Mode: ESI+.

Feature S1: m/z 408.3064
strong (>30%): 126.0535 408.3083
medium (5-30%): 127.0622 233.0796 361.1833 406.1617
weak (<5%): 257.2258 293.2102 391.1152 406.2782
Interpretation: No annotation. RT = 5.3 min

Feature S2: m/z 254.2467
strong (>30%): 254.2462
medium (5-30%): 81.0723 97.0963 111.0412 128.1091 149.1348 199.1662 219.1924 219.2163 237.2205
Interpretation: Tentative composition C16H32NO+. RT = 6.6 min

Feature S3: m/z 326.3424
strong (>30%): 326.3421 [precursor]
medium (5-30%): 256.2646 [C16H34NO+ (C5H10 lost)]
weak (<5%): 79.8752 119.0927 124.1166 200.1437 257.2670 267.2708 [C18H35O+ (C3H9N lost)] 295.2424 303.2782
Interpretation: Tentatively amylamine-C16:0, CCCCCCCCCCCCCCCC(=O)NCCCCC or a related isomer (C21H43NO, [M+H]+). (p = 0.53). RT = 8.2 min.
Possible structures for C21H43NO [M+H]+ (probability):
amylamine-C16:0, CCCCCCCCCCCCCCCC(=O)NCCCCC 17%
not listed 83%

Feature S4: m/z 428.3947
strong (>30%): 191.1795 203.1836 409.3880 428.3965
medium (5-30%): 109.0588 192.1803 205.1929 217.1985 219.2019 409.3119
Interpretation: No confident match or formula. RT = 8.4 min

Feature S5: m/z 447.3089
strong (>30%): 303.2301 [C20H31O2+] 445.2265
medium (5-30%): 304.2069 304.2254 409.3062 427.3515 445.1699 445.3434 445.3713 447.3029
Interpretation: Tentative composition C27H43O5+. (p = 0.59). RT = 7.8 min

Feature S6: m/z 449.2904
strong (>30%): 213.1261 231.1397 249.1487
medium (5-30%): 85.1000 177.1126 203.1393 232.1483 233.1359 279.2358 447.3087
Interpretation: Fragments with one fitting formula: 85.1000 C6H13+. RT = 6.3 min

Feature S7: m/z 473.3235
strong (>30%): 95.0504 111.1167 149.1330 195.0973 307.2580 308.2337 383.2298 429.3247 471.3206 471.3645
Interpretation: Fragments with one fitting formula: 149.1330 C11H17+, 111.1167 C8H15+. RT = 7.5 min

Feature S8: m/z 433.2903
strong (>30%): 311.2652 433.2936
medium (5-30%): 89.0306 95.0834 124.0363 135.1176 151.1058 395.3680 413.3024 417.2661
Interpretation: Fragments with one fitting formula: 151.1058 C5H15N2O3+, 135.1176 C10H15+. RT = 7.2 min

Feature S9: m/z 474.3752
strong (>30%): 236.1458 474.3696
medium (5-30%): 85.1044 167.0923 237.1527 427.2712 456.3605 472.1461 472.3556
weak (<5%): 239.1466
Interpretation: No annotation. RT = 6.2 min

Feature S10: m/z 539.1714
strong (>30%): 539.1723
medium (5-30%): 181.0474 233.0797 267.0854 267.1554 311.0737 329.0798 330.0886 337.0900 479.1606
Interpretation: Formula candidates: C20H31N2O15+ (score 0.10, explains 96%). RT = 3.0 min

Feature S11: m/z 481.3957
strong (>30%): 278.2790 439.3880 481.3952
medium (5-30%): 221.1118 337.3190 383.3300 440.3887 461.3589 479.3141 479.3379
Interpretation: Losses from the precursor: C2H2O to 439.3880. RT = 7.4 min

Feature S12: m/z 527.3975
strong (>30%): 227.1282 [C12H19O4+] 245.1377 [C12H21O5+] 509.3802 [C30H53O6+ (H2O lost)]
medium (5-30%): 189.1118 [C9H17O4+] 251.0569 339.2893 [C21H39O3+] 381.1975 509.3063 510.3941 525.3914
Interpretation: Tentative composition C30H55O7+. RT = 7.8 min

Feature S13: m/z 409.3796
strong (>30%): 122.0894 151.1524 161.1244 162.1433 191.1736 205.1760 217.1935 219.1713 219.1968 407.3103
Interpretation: Tentative composition C30H49+. A better scan would help confirm this. Much of the strong signal is not assigned to this ion. RT = 8.5 min

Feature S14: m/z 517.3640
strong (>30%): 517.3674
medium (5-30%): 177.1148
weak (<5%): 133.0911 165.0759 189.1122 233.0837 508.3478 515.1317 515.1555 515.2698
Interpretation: Tentative composition C26H54NaO8+. This ion alone may not settle the call. RT = 6.4 min

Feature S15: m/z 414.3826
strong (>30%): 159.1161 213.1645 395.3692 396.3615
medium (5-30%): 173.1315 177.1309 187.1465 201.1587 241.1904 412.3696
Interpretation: No annotation. RT = 8.4 min

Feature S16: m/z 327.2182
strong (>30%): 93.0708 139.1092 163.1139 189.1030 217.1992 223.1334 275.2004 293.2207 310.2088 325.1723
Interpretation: Tentative composition C18H31O5+. A better scan would help confirm this. Much of the strong signal is not assigned to this ion. RT = 5.1 min

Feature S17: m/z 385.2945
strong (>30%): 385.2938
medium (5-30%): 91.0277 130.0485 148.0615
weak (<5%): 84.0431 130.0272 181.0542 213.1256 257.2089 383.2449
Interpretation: No confident match or formula. RT = 6.4 min

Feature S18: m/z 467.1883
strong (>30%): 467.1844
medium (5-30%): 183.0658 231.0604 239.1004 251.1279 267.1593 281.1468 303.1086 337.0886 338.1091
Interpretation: Tentative composition C21H32NaO10+. This ion alone may not settle the call. RT = 2.5 min

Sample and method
Source given for the study: environmental samples
Mass spectrometer: maXis
Treatment: cadaver decomposition
Material: soil swab near human cadaver
Setting: temperate forest facility
Method: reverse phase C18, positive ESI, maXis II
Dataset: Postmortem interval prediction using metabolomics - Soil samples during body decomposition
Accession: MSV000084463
